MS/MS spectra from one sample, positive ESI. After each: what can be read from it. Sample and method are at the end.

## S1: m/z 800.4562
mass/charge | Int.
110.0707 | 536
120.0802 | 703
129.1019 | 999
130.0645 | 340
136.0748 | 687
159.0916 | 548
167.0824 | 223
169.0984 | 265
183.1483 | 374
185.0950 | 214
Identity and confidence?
By mass alone: 130.0645 C9H8N+. RT = 402 s

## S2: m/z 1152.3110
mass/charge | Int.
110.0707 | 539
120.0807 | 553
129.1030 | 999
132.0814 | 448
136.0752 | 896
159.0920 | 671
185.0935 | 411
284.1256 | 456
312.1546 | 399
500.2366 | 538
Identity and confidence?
By mass alone: 132.0814 C9H10N+. RT = 402 s

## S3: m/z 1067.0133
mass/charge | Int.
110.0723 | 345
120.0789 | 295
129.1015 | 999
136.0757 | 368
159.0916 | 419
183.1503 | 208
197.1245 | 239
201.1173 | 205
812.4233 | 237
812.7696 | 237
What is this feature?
No confident match or formula. RT = 402 s

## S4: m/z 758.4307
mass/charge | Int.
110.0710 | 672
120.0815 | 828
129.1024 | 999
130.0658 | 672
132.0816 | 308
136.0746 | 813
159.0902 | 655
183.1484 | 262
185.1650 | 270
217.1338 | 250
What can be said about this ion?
By mass alone: 132.0816 C9H10N+, 130.0658 C9H8N+. RT = 403 s

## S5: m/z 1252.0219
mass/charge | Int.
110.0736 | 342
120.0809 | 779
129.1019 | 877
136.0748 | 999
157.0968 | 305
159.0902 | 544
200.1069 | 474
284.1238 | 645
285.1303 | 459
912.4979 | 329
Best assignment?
No confident match or formula. RT = 403 s

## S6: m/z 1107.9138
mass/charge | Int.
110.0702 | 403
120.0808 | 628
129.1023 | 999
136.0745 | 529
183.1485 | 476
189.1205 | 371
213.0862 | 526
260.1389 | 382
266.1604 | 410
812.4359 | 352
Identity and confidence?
Unassigned. RT = 404 s

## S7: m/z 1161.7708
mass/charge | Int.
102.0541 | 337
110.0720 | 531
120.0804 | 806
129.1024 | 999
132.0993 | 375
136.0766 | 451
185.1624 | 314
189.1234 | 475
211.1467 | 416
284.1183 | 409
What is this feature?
By mass alone: 102.0541 C4H8NO2+. RT = 405 s

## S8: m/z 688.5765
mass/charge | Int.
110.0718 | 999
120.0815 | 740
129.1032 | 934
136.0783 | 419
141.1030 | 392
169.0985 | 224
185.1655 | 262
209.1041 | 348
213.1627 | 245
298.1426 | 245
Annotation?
By mass alone: 141.1030 C7H13N2O+. RT = 405 s

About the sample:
Organism: Homo sapiens
MS platform: maXis
Material: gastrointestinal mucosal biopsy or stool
Method: aqueous extract, maXis
Study: Human dataset
